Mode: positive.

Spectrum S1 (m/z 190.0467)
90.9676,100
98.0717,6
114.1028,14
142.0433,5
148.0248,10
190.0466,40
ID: C6H12N3S2+; most likely C6H11N3S2 as [M+H]+. No structure assigned. Collision energy 27.5.
Assigned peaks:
- 190.0466 C6H12N3S2+ (precursor)
- 148.0248 C5H10NS2+
- 142.0433 C5H8N3S+
- 114.1028 C5H12N3+
- 98.0717 C4H8N3+
- 90.9676 C2H3S2+
Possible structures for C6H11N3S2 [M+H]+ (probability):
- 0.37 methyl N-(3,4-dihydro-2H-pyrrol-5-ylamino)carbamodithioate, CSC(=S)NNC1=NCCC1
- 0.05 5-methylsulfanyl-N-propyl-1,3,4-thiadiazol-2-amine, CCCNc1nnc(SC)s1
- 0.05 3-(5-methylsulfanyl-1,3,4-thiadiazol-2-yl)propan-1-amine, CSc1nnc(CCCN)s1
- 0.53 other

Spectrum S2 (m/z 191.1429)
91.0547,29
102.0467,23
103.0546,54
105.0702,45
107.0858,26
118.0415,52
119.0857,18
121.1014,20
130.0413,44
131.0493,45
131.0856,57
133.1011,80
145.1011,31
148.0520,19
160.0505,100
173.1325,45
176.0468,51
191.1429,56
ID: Ion formula probably C13H19O+. This spectrum alone may not be enough to confirm it. Collision energy 27.5.
Assigned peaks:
- 191.1429 C13H19O+ (precursor)
- 173.1325 C13H17+
- 145.1011 C11H13+
- 133.1011 C10H13+
- 131.0856 C10H11+
- 121.1014 C9H13+
- 119.0857 C9H11+
- 107.0858 C8H11+
- 105.0702 C8H9+
- 103.0546 C8H7+
- 102.0467 C8H6+•
- 91.0547 C7H7+

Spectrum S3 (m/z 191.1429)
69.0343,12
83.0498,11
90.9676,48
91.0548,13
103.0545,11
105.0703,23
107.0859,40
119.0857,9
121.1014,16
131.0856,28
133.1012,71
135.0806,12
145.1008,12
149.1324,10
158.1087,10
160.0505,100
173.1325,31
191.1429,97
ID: Ion formula C13H19O+; adduct and structure open. Collision energy 27.5.
Assigned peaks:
- 191.1429 C13H19O+ (precursor)
- 173.1325 C13H17+
- 149.1324 C11H17+
- 145.1008 C11H13+
- 135.0806 C9H11O+
- 133.1012 C10H13+
- 131.0856 C10H11+
- 121.1014 C9H13+
- 119.0857 C9H11+
- 107.0859 C8H11+
- 105.0703 C8H9+
- 103.0545 C8H7+
- 91.0548 C7H7+
- 83.0498 C5H7O+
- 69.0343 C4H5O+
Possible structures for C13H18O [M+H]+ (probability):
- 0.07 4-(6,6-dimethyl-2-bicyclo[3.1.1]hept-2-enyl)but-3-en-2-one, CC(=O)C=CC1=CCC2CC1C2(C)C
- 0.04 4-[(E)-but-2-enylidene]-3,5,5-trimethylcyclohex-2-en-1-one, CC=CC=C1C(C)=CC(=O)CC1(C)C
- 0.89 other

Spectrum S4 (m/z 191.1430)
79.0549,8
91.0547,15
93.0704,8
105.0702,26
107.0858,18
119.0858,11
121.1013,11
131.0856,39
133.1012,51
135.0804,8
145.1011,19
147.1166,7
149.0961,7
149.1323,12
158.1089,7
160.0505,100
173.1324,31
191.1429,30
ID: Ion formula C13H19O+; adduct and structure open. Collision energy 27.5.
Assigned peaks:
- 191.1429 C13H19O+ (precursor)
- 173.1324 C13H17+
- 149.1323 C11H17+
- 149.0961 C10H13O+
- 147.1166 C11H15+
- 145.1011 C11H13+
- 135.0804 C9H11O+
- 133.1012 C10H13+
- 131.0856 C10H11+
- 121.1013 C9H13+
- 119.0858 C9H11+
- 107.0858 C8H11+
- 105.0702 C8H9+
- 93.0704 C7H9+
- 91.0547 C7H7+
- 79.0549 C6H7+
Possible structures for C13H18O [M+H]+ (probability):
- 0.08 4-(6,6-dimethyl-2-bicyclo[3.1.1]hept-2-enyl)but-3-en-2-one, CC(=O)C=CC1=CCC2CC1C2(C)C
- 0.04 4-[(E)-but-2-enylidene]-3,5,5-trimethylcyclohex-2-en-1-one, CC=CC=C1C(C)=CC(=O)CC1(C)C
- 0.88 other

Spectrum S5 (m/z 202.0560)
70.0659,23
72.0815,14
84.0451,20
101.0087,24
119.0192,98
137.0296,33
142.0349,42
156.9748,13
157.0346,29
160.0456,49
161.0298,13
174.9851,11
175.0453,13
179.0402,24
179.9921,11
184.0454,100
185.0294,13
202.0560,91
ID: Neutral losses: H2O to 184.0454, C2H2O to 160.0456, CH3NO to 157.0346, C2H4O2 to 142.0349. No confident formula. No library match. Collision energy 27.5.

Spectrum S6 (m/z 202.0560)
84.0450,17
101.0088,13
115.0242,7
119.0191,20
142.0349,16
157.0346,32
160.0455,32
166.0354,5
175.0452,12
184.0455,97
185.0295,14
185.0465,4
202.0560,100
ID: Neutral losses: H2O to 184.0455, C2H2O to 160.0455, CH3NO to 157.0346, C2H4O2 to 142.0349. No confident formula. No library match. Collision energy 27.5.

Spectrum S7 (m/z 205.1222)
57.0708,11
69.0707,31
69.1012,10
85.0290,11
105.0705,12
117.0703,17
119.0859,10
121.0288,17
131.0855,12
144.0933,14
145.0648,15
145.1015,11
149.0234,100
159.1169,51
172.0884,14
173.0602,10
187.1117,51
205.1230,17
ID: Ion formula C13H17O2+; adduct and structure open. Collision energy 27.5.
Assigned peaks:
- 205.1230 C13H17O2+ (precursor)
- 187.1117 C13H15O+
- 172.0884 C12H12O+•
- 159.1169 C12H15+
- 145.1015 C11H13+
- 145.0648 C10H9O+
- 144.0933 C11H12+•
- 131.0855 C10H11+
- 121.0288 C7H5O2+
- 119.0859 C9H11+
- 117.0703 C9H9+
- 105.0705 C8H9+
- 85.0290 C4H5O2+
- 69.0707 C5H9+
- 57.0708 C4H9+

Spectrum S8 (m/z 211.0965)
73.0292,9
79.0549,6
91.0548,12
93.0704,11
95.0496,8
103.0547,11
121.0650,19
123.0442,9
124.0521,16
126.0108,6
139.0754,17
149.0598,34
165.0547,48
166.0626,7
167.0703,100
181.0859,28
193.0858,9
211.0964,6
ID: Ion formula probably C11H15O4+. This spectrum alone may not be enough to confirm it. Collision energy 27.5.
Assigned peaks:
- 211.0964 C11H15O4+ (precursor)
- 193.0858 C11H13O3+
- 181.0859 C10H13O3+
- 167.0703 C9H11O3+
- 165.0547 C9H9O3+
- 149.0598 C9H9O2+
- 139.0754 C8H11O2+
- 124.0521 C7H8O2+•
- 123.0442 C7H7O2+
- 121.0650 C8H9O+
- 103.0547 C8H7+
- 95.0496 C6H7O+
- 93.0704 C7H9+
- 91.0548 C7H7+
- 79.0549 C6H7+
- 73.0292 C3H5O2+
Possible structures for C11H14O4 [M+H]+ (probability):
- 0.11 3-(4-hydroxy-3,5-dimethoxyphenyl)propanal, COc1cc(CCC=O)cc(OC)c1O
- 0.89 other

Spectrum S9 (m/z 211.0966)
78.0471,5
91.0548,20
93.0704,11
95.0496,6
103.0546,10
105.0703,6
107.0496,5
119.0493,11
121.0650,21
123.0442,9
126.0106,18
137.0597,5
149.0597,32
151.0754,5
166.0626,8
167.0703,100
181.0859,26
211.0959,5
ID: Ion formula probably C11H15O4+. This spectrum alone may not be enough to confirm it. Collision energy 27.5.
Assigned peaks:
- 211.0959 C11H15O4+ (precursor)
- 181.0859 C10H13O3+
- 167.0703 C9H11O3+
- 151.0754 C9H11O2+
- 149.0597 C9H9O2+
- 137.0597 C8H9O2+
- 123.0442 C7H7O2+
- 121.0650 C8H9O+
- 119.0493 C8H7O+
- 107.0496 C7H7O+
- 105.0703 C8H9+
- 103.0546 C8H7+
- 95.0496 C6H7O+
- 93.0704 C7H9+
- 91.0548 C7H7+

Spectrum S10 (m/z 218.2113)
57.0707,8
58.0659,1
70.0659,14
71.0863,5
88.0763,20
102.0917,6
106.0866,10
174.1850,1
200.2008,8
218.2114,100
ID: Tentatively 2-[2-hydroxyethyl(octyl)amino]ethanol, CCCCCCCCN(CCO)CCO (C12H27NO2, [M+H]+). Likely class: Organonitrogen compounds. Collision energy 27.5.
Assigned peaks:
- 218.2114 C12H28NO2+ (precursor)
- 200.2008 C12H26NO+
- 174.1850 C10H24NO+
- 106.0866 C4H12NO2+
- 102.0917 C5H12NO+
- 88.0763 C4H10NO+
- 71.0863 C5H11+
- 70.0659 C4H8N+
- 58.0659 C3H8N+
- 57.0707 C4H9+
Possible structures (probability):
- 0.60 2-[2-hydroxyethyl(octyl)amino]ethanol, CCCCCCCCN(CCO)CCO as [M+H]+
- 0.07 Dodecanoic acid, CCCCCCCCCCCC(=O)O as [M+NH4]+
- 0.33 other

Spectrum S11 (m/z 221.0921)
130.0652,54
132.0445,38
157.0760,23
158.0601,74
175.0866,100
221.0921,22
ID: Tentatively Oxindolylalanine, NC(CC1C(=O)Nc2ccccc21)C(=O)O (C11H12N2O3, [M+H]+). Likely class: Indoles and derivatives. Collision energy 27.5.
Assigned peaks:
- 221.0921 C11H13N2O3+ (precursor)
- 175.0866 C10H11N2O+
- 158.0601 C10H8NO+
- 157.0760 C10H9N2+
- 132.0445 C8H6NO+
- 130.0652 C9H8N+
Possible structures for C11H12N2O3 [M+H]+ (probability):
- 0.64 Oxindolylalanine, NC(CC1C(=O)Nc2ccccc21)C(=O)O
- 0.04 O=C(O)C1CC2c3ccccc3NOC2N1
- 0.04 2-(3-amino-2-oxo-3,4-dihydro-1H-quinolin-4-yl)acetic acid, NC1C(=O)Nc2ccccc2C1CC(=O)O
- 0.03 O=C(O)C1CC2(O)c3ccccc3NC2N1
- 0.25 other

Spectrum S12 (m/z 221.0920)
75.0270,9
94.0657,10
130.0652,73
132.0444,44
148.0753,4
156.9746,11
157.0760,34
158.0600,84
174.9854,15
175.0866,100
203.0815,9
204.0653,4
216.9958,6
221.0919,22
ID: Tentatively Oxindolylalanine, NC(CC1C(=O)Nc2ccccc21)C(=O)O (C11H12N2O3, [M+H]+). Collision energy 27.5.
Assigned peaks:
- 221.0919 C11H13N2O3+ (precursor)
- 204.0653 C11H10NO3+
- 203.0815 C11H11N2O2+
- 175.0866 C10H11N2O+
- 158.0600 C10H8NO+
- 157.0760 C10H9N2+
- 148.0753 C9H10NO+
- 132.0444 C8H6NO+
- 130.0652 C9H8N+
- 94.0657 C6H8N+
Possible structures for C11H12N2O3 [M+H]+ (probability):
- 0.62 Oxindolylalanine, NC(CC1C(=O)Nc2ccccc21)C(=O)O
- 0.04 O=C(O)C1CC2c3ccccc3NOC2N1
- 0.04 2-(3-amino-2-oxo-3,4-dihydro-1H-quinolin-4-yl)acetic acid, NC1C(=O)Nc2ccccc2C1CC(=O)O
- 0.03 O=C(O)C1CC2(O)c3ccccc3NC2N1
- 0.27 other

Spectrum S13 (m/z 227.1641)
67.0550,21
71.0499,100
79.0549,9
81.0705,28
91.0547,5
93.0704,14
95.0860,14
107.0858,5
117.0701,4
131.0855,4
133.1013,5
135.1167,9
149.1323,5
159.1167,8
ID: Tentatively the lipid FA 12:2;O methyl ester (C13H22O3, [M+H]+). Collision energy 27.5.
Assigned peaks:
- 159.1167 C12H15+
- 149.1323 C11H17+
- 135.1167 C10H15+
- 133.1013 C10H13+
- 131.0855 C10H11+
- 117.0701 C9H9+
- 107.0858 C8H11+
- 95.0860 C7H11+
- 93.0704 C7H9+
- 91.0547 C7H7+
- 81.0705 C6H9+
- 79.0549 C6H7+
- 71.0499 C4H7O+
- 67.0550 C5H7+

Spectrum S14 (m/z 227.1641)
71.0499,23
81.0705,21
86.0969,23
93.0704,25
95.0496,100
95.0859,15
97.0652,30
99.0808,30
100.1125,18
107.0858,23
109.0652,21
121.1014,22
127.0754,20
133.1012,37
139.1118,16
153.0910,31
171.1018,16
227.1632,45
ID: Neutral losses: C4H8 to 171.1018. Fragments with one fitting formula: 171.1018 C9H15O3+, 139.1118 C9H15O+, 127.0754 C7H11O2+, 121.1014 C9H13+, 109.0652 C7H9O+, 107.0858 C8H11+, 99.0808 C6H11O+, 97.0652 C6H9O+, 95.0859 C7H11+, 95.0496 C6H7O+, 93.0704 C7H9+, 81.0705 C6H9+. No confident formula. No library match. Collision energy 27.5.

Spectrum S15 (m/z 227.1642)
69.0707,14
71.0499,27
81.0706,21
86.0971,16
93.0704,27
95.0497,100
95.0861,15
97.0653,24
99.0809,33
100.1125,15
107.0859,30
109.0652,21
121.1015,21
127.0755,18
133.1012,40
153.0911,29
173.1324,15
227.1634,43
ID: Neutral losses: 3 H2O to 173.1324. Fragments with one fitting formula: 127.0755 C7H11O2+, 121.1015 C9H13+, 109.0652 C7H9O+, 107.0859 C8H11+, 99.0809 C6H11O+, 97.0653 C6H9O+, 95.0861 C7H11+, 95.0497 C6H7O+, 93.0704 C7H9+. No confident formula. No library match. Collision energy 27.5.

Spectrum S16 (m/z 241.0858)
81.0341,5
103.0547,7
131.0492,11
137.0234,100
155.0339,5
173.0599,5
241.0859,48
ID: Tentatively 7-Hydroxyflavanone, O=C1CC(c2ccccc2)Oc2cc(O)ccc21 or a related isomer (C15H12O3, [M+H]+). Likely class: Flavonoids. Collision energy 27.5.
Assigned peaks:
- 241.0859 C15H13O3+ (precursor)
- 173.0599 C11H9O2+
- 137.0234 C7H5O3+
- 131.0492 C9H7O+
- 103.0547 C8H7+
- 81.0341 C5H5O+
Possible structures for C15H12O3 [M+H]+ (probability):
- 0.27 7-Hydroxyflavanone, O=C1CC(c2ccccc2)Oc2cc(O)ccc21
- 0.12 6-Hydroxyflavanone, O=C1CC(c2ccccc2)Oc2ccc(O)cc21
- 0.08 2',4'-Dihydroxychalcone, O=C(C=Cc1ccccc1)c1ccc(O)cc1O
- 0.53 other

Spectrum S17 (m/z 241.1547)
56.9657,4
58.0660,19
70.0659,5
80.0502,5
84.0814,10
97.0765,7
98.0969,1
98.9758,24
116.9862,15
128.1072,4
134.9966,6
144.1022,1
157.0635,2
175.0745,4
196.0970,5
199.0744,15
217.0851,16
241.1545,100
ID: Ion formula probably C12H21N2O3+. This spectrum alone may not be enough to confirm it. Collision energy 27.5.

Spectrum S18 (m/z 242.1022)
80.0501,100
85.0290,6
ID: Tentatively 2-(hydroxymethyl)-6-pyridin-1-ium-1-yloxane-3,4,5-triol, OCC1OC([n+]2ccccc2)C(O)C(O)C1O (C11H16NO5, [M]+). Likely class: Organooxygen compounds. Collision energy 27.5.
Assigned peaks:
- 85.0290 C4H5O2+
- 80.0501 C5H6N+
Possible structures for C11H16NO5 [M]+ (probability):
- 0.66 2-(hydroxymethyl)-6-pyridin-1-ium-1-yloxane-3,4,5-triol, OCC1OC([n+]2ccccc2)C(O)C(O)C1O
- 0.34 other

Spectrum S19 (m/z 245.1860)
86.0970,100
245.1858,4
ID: Tentatively H-Leu-Ile-OH, CCC(C)C(NC(=O)C(N)CC(C)C)C(=O)O or a related isomer (C12H24N2O3, [M+H]+). Likely class: Carboxylic acids and derivatives. Collision energy 27.5.
Assigned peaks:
- 245.1858 C12H25N2O3+ (precursor)
- 86.0970 C5H12N+
Possible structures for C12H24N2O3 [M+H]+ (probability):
- 0.06 Isoleucylisoleucine, CCC(C)C(N)C(=O)NC(C(=O)O)C(C)CC
- 0.05 Leucylleucine, CC(C)CC(N)C(=O)NC(CC(C)C)C(=O)O
- 0.05 H-Leu-Ile-OH, CCC(C)C(NC(=O)C(N)CC(C)C)C(=O)O
- 0.04 H-Ile-Leu-OH, CCC(C)C(N)C(=O)NC(CC(C)C)C(=O)O
- 0.80 other

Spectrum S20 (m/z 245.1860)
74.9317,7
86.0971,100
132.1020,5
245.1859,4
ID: Tentatively H-Leu-Ile-OH, CCC(C)C(NC(=O)C(N)CC(C)C)C(=O)O or a related isomer (C12H24N2O3, [M+H]+). Likely class: Carboxylic acids and derivatives. Collision energy 27.5.
Assigned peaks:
- 245.1859 C12H25N2O3+ (precursor)
- 132.1020 C6H14NO2+
- 86.0971 C5H12N+
Possible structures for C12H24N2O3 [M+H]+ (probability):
- 0.06 Isoleucylisoleucine, CCC(C)C(N)C(=O)NC(C(=O)O)C(C)CC
- 0.05 Leucylleucine, CC(C)CC(N)C(=O)NC(CC(C)C)C(=O)O
- 0.05 H-Leu-Ile-OH, CCC(C)C(NC(=O)C(N)CC(C)C)C(=O)O
- 0.04 H-Ile-Leu-OH, CCC(C)C(N)C(=O)NC(CC(C)C)C(=O)O
- 0.80 other

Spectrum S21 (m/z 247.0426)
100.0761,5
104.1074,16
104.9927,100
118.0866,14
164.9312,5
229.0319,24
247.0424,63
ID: Ion formula probably C7H12NaO8+. This spectrum alone may not be enough to confirm it. Much of the strong signal is not assigned to this ion. Collision energy 27.5.

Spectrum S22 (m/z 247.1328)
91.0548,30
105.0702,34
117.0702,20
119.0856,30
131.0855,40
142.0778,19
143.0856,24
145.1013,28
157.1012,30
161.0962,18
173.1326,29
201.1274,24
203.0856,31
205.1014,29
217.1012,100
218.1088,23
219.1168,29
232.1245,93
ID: Ion formula C15H19O3+; adduct and structure open. Collision energy 27.5.
Assigned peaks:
- 201.1274 C14H17O+
- 173.1326 C13H17+
- 161.0962 C11H13O+
- 157.1012 C12H13+
- 145.1013 C11H13+
- 143.0856 C11H11+
- 142.0778 C11H10+•
- 131.0855 C10H11+
- 119.0856 C9H11+
- 117.0702 C9H9+
- 105.0702 C8H9+
- 91.0548 C7H7+

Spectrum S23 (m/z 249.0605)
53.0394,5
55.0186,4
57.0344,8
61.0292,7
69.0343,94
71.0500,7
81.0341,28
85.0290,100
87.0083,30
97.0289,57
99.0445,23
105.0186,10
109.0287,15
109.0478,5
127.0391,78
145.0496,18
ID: Tentatively O=C(O)CC(=O)OCC1OC(O)C(O)C(O)C1O or a related isomer (C9H14O9, [M+H-H2O]+). Collision energy 27.5.
Assigned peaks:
- 145.0496 C6H9O4+
- 127.0391 C6H7O3+
- 109.0287 C6H5O2+
- 105.0186 C3H5O4+
- 99.0445 C5H7O2+
- 97.0289 C5H5O2+
- 87.0083 C3H3O3+
- 85.0290 C4H5O2+
- 81.0341 C5H5O+
- 71.0500 C4H7O+
- 69.0343 C4H5O+
- 61.0292 C2H5O2+
- 57.0344 C3H5O+
- 55.0186 C3H3O+
- 53.0394 C4H5+
Possible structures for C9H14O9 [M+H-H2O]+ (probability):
- 0.53 O=C(O)CC(=O)OCC1OC(O)C(O)C(O)C1O
- 0.04 O=CC(O)C(O)C(O)C(O)COC(=O)CC(=O)O
- 0.43 other

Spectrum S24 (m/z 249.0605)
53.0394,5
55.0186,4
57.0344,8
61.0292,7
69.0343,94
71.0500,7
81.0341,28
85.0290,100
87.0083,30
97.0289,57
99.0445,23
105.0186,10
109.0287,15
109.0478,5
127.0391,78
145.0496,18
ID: Tentatively O=C(O)CC(=O)OCC1OC(O)C(O)C(O)C1O or a related isomer (C9H14O9, [M+H-H2O]+). Collision energy 27.5.
Assigned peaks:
- 145.0496 C6H9O4+
- 127.0391 C6H7O3+
- 109.0287 C6H5O2+
- 105.0186 C3H5O4+
- 99.0445 C5H7O2+
- 97.0289 C5H5O2+
- 87.0083 C3H3O3+
- 85.0290 C4H5O2+
- 81.0341 C5H5O+
- 71.0500 C4H7O+
- 69.0343 C4H5O+
- 61.0292 C2H5O2+
- 57.0344 C3H5O+
- 55.0186 C3H3O+
- 53.0394 C4H5+
Possible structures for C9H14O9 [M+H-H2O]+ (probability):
- 0.53 O=C(O)CC(=O)OCC1OC(O)C(O)C(O)C1O
- 0.04 O=CC(O)C(O)C(O)C(O)COC(=O)CC(=O)O
- 0.43 other

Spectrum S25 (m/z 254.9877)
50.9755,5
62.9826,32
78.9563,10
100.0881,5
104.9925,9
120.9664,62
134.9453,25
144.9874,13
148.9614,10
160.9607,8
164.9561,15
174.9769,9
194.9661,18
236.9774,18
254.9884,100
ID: Neutral losses: H2O to 236.9774, C2H4O2 to 194.9661, C6H8O6 to 78.9563. No confident formula. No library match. Collision energy 27.5.

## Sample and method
Species named by the depositors: Scutellaria barbata
Instrument: Q Exactive
Study: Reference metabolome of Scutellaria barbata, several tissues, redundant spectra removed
